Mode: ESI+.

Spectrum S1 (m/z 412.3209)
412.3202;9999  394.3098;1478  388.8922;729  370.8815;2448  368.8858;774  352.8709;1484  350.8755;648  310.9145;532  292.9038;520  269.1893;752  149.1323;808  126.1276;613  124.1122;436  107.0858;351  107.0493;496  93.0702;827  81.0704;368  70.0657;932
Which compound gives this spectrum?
Composition C27H42NO2+; not identified further. Retention time: 5.0 min.

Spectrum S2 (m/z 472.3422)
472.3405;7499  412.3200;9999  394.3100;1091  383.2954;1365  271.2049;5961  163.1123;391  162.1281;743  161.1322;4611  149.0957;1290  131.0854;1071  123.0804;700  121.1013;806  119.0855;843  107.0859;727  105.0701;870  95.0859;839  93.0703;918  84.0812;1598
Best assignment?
Fragments with one fitting formula: 162.1281 C11H16N+, 161.1322 C12H17+, 131.0854 C10H11+, 121.1013 C9H13+, 119.0855 C9H11+, 107.0859 C8H11+, 105.0701 C8H9+, 95.0859 C7H11+, 93.0703 C7H9+, 84.0812 C5H10N+. Commonly read as 84.0812 (lysine or pipecolate immonium), though other structures fit. Retention time: 5.1 min.

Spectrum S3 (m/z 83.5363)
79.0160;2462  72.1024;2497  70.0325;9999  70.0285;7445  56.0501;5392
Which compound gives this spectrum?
No confident match or formula. Retention time: 5.5 min.

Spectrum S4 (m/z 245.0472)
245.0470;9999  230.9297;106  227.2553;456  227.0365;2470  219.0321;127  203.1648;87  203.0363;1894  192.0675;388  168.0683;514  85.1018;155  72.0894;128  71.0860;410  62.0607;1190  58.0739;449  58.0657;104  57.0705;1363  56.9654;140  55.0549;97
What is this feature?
Ion formula probably C13H10ClN2O+. Retention time: 5.6 min.

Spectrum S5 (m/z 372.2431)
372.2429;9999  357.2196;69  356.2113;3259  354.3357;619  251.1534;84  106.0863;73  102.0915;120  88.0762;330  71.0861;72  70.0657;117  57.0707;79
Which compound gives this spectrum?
Fragments with one fitting formula: 88.0762 C4H10NO+. Retention time: 5.8 min.

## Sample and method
MS platform: Q Exactive Plus
Study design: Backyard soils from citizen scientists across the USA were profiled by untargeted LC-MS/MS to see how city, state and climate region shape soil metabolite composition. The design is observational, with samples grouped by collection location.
Preparation in this study: Soil lyophilized, pulverized, extracted with methanol/dichloromethane/ethyl acetate/acetonitrile (1:1:1:1) with sulfachloropyridazine; Vanquish C18 Kinetex column, water/acetonitrile formic acid gradient; Q Exactive Plus, positive ESI.
Sample metadata: state: MO; setting: city: Blue Springs; material: backyard soil; extract: methanol/dichloromethane/ethyl acetate/acetonitrile 1:1:1:1; method: C18 reverse phase, positive mode, Q Exactive Plus
Study: Universtiy of Oklahoma USA soils 2019
